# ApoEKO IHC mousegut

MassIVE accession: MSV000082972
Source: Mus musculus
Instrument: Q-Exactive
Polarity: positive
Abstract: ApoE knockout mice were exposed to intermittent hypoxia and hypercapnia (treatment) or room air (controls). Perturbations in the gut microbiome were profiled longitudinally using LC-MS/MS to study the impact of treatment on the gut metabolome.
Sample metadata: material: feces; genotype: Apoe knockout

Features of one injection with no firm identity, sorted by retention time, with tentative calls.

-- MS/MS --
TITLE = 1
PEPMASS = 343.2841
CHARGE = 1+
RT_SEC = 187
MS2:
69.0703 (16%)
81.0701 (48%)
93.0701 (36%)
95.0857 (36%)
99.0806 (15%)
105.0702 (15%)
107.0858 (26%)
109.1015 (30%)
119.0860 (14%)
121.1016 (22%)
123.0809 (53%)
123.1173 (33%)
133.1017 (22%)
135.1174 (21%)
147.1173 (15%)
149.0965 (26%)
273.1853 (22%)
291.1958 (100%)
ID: By mass alone: 135.1174 C10H15+, 133.1017 C10H13+, 123.1173 C9H15+, 123.0809 C8H11O+, 121.1016 C9H13+, 119.0860 C9H11+, 109.1015 C8H13+, 107.0858 C8H11+, 105.0702 C8H9+, 99.0806 C6H11O+, 95.0857 C7H11+, 93.0701 C7H9+, 81.0701 C6H9+, 69.0703 C5H9+.

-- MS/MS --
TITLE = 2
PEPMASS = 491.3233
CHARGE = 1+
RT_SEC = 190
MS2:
70.0655 (6%) (C4H8N+)
72.0811 (31%) (C4H10N+)
84.0810 (6%) (C5H10N+)
86.0966 (100%) (C5H12N+)
87.0999 (6%)
105.0701 (4%) (C8H9+)
110.0716 (9%) (C5H8N3+)
120.0812 (20%) (C8H10N+)
156.0770 (7%) (C6H10N3O2+)
166.0866 (10%) (C9H12NO2+)
185.1655 (40%) (C10H21N2O+)
213.1604 (39%) (C11H21N2O2+)
214.1641 (5%)
279.1707 (23%) (C15H23N2O3+)
280.1742 (5%)
326.2442 (4%) (C17H32N3O3+ (C9H11NO2 lost))
338.1237 (11%)
393.1853 (5%)
ID: Tentatively CC(C)CC(N)C(=O)NC(CC(C)C)C(=O)NC(C(=O)NC(Cc1ccccc1)C(=O)O)C(C)C or a related isomer (C26H42N4O5, [M+H]+). Class: Polypeptides.

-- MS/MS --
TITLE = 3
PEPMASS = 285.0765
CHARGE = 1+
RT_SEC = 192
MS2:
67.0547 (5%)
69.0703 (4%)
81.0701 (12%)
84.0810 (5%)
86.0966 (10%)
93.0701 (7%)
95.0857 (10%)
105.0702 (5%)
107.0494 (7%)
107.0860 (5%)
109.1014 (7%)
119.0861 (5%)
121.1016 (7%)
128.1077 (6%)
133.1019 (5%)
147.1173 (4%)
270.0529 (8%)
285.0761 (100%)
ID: By mass alone: 128.1077 C7H14NO+, 107.0494 C7H7O+, 105.0702 C8H9+, 86.0966 C5H12N+, 84.0810 C5H10N+, 81.0701 C6H9+, 69.0703 C5H9+, 67.0547 C5H7+. Possible markers: 86.0966 (leucine or isoleucine immonium), 84.0810 (lysine or pipecolate immonium).

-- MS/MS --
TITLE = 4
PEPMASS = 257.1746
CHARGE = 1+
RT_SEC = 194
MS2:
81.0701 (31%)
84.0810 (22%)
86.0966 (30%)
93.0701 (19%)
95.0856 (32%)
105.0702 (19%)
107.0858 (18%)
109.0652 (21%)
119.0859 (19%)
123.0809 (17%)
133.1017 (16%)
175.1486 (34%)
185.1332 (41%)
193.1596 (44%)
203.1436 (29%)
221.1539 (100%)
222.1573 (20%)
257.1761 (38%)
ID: Losses from the precursor: 2 H2O to 221.1539, 3 H2O to 203.1436, CH2O2 + H2O to 193.1596. By mass alone: 123.0809 C8H11O+, 109.0652 C7H9O+, 107.0858 C8H11+, 95.0856 C7H11+, 93.0701 C7H9+, 86.0966 C5H12N+, 84.0810 C5H10N+, 81.0701 C6H9+. Possible markers: 86.0966 (leucine or isoleucine immonium), 84.0810 (lysine or pipecolate immonium).

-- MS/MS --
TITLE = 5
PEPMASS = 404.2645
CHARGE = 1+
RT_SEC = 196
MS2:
69.0703 (27%) (C5H9+)
70.0655 (26%)
72.0811 (26%)
81.0701 (34%) (C6H9+)
84.0810 (40%)
86.0966 (100%)
91.0543 (22%) (C7H7+)
93.0701 (32%) (C7H9+)
95.0856 (40%) (C7H11+)
107.0858 (32%) (C8H11+)
109.0651 (28%) (C7H9O+)
109.1014 (23%) (C8H13+)
118.0502 (48%)
119.0859 (26%) (C9H11+)
120.0812 (23%)
121.1016 (27%) (C9H13+)
180.1025 (28%) (C10H14NO2+)
199.1813 (25%)
ID: The ion is C20H38NO7+. This scan alone may not settle the call.

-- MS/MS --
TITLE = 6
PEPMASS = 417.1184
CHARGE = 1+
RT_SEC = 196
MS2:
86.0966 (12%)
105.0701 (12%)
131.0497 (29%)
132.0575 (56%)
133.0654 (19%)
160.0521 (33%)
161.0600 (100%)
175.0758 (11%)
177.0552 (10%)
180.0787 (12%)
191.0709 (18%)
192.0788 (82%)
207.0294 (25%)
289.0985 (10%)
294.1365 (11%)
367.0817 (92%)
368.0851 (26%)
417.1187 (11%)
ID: By mass alone: 105.0701 C8H9+, 86.0966 C5H12N+.

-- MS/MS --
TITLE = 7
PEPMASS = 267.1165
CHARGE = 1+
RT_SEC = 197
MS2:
72.0448 (18%) (C3H6NO+ (C10H13NOS lost))
78.0375 (11%) (C2H8NS+ (C11H11NO2 lost))
81.0701 (10%) (C6H9+ (C7H10N2O2S lost))
91.0543 (62%) (C7H7+ benzyl/tropylium)
102.0374 (16%) (C4H8NS+ (C9H11NO2 lost))
120.0482 (11%) (C4H10NOS+ (*CC(=O)NCCS))
120.0812 (26%) (C8H10N+ (C5H9NO2S lost))
131.0644 (12%) (C5H11N2S+ (C8H8O2 lost))
132.0483 (16%) (C5H10NOS+ (*CCC(=O)NCCS))
136.0624 (28%)
148.0761 (16%) (C9H10NO+ (*CNC(=O)Cc1ccccc1))
149.0747 (54%) (C5H13N2OS+ (*NCCC(=O)NCCS))
164.0308 (12%)
173.0364 (14%)
190.0869 (100%) (C11H12NO2+ (*C(=O)CCNC(=O)Cc1ccccc1))
191.0902 (11%)
194.0421 (26%)
267.1165 (37%) (C13H19N2O2S+ (precursor))
ID: [M+H]+ of C13H18N2O2S, probably 3-[(2-phenylacetyl)amino]-N-(2-sulfanylethyl)propanamide, O=C(CCNC(=O)Cc1ccccc1)NCCS.
Candidates for C13H18N2O2S [M+H]+, with the chance of each: 3-[(2-phenylacetyl)amino]-N-(2-sulfanylethyl)propanamide, O=C(CCNC(=O)Cc1ccccc1)NCCS 76% | other 24%

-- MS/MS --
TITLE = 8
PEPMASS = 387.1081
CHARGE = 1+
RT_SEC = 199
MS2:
81.0701 (19%) (C6H9+)
91.0543 (13%) (C7H7+)
93.0700 (18%) (C7H9+)
95.0857 (19%) (C7H11+)
105.0702 (17%) (C8H9+)
107.0858 (14%) (C8H11+)
109.0651 (15%) (C7H9O+)
119.0860 (14%) (C9H11+)
130.0419 (17%) (C9H6O+•)
131.0497 (48%) (C9H7O+)
145.0653 (20%) (C10H9O+)
147.0446 (15%) (C9H7O2+)
161.0600 (18%) (C10H9O2+)
162.0678 (100%) (C10H10O2+•)
207.0294 (22%) (C10H7O5+ (C10H12O3 lost))
337.0711 (63%) (C19H13O6+ (CH6O2 lost))
338.0745 (15%)
387.1079 (14%) (C20H19O8+ (precursor))
ID: Likely Cleomiscosin A, COc1cc(C2Oc3c(OC)cc4ccc(=O)oc4c3OC2CO)ccc1O or a close isomer (C20H18O8, [M+H]+). Class: Coumarinolignans.
Candidates for C20H18O8 [M+H]+, with the chance of each: Cleomiscosin A, COc1cc(C2Oc3c(OC)cc4ccc(=O)oc4c3OC2CO)ccc1O 39% | Cleomiscosin B, COc1cc(C2Oc3c(c(OC)cc4ccc(=O)oc34)OC2CO)ccc1O 32% | COc1ccc(C2Oc3c(OC)cc4ccc(=O)oc4c3OC2CO)cc1O 4% | other 25%
